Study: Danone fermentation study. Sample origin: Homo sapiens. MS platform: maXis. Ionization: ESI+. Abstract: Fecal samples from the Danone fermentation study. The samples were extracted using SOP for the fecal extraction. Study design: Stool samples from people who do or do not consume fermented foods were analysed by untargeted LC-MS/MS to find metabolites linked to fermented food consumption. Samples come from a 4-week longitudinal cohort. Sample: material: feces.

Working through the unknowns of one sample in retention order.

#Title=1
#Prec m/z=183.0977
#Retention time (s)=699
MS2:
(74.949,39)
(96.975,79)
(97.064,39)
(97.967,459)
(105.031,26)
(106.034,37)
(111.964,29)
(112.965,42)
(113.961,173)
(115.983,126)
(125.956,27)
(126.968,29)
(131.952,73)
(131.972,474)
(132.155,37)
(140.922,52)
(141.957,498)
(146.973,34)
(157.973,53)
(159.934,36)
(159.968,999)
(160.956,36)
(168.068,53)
Likely inorganic or metal-containing ion.

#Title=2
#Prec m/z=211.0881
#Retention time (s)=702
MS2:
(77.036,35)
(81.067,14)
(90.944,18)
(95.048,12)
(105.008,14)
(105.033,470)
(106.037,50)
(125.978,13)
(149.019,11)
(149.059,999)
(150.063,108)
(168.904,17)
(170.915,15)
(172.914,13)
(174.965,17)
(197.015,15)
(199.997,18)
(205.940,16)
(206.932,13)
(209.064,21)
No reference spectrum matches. Ranked ion formulas (unconfirmed): C11H16O2P+ 0.10.

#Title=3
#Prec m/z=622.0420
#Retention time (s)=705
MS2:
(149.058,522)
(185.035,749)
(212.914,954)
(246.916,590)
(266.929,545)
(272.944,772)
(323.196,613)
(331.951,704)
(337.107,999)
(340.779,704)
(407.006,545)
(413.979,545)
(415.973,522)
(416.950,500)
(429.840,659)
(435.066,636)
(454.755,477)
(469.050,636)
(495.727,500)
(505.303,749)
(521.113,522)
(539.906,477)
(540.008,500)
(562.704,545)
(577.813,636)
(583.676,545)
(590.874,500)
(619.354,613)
Likely inorganic or metal-containing ion.

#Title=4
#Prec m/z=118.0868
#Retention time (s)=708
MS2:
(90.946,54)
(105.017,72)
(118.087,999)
Tentative composition C5H12NO2+. A better scan would help confirm this.

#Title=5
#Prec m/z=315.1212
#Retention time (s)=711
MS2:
(105.032,106)
(149.059,999) = C9H9O2+
(150.061,108)
Likely Diethylene glycol dibenzoate, O=C(OCCOCCOC(=O)c1ccccc1)c1ccccc1 or a close isomer (C18H18O5, [M+H]+).
Ranked candidates for C18H18O5 [M+H]+: Diethylene glycol dibenzoate, O=C(OCCOCCOC(=O)c1ccccc1)c1ccccc1: 0.42 | other: 0.58

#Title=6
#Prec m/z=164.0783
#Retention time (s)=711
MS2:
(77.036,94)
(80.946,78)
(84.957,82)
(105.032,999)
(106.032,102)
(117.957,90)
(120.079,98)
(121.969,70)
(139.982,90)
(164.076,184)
Tentative composition C10H11O2+. What was isolated is the M+1 isotope of that ion.

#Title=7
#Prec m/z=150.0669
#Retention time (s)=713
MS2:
(93.071,39)
(105.032,999) = C5H3N3+•
(106.039,111) = C5H4N3+ (C2H4O lost)
(129.028,41)
(130.931,43)
(132.091,35)
(139.975,52)
(140.950,41)
(150.063,524)
Tentative composition C7H8N3O+. A better scan would help confirm this.
Ranked candidates for C7H7N3O [M+H]+: N-diazenylbenzamide, N=NNC(=O)c1ccccc1: 0.12 | other: 0.88

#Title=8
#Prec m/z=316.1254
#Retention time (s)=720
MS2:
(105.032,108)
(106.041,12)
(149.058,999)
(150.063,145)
Tentative composition C18H19O5+. What was isolated is the M+1 isotope of that ion.
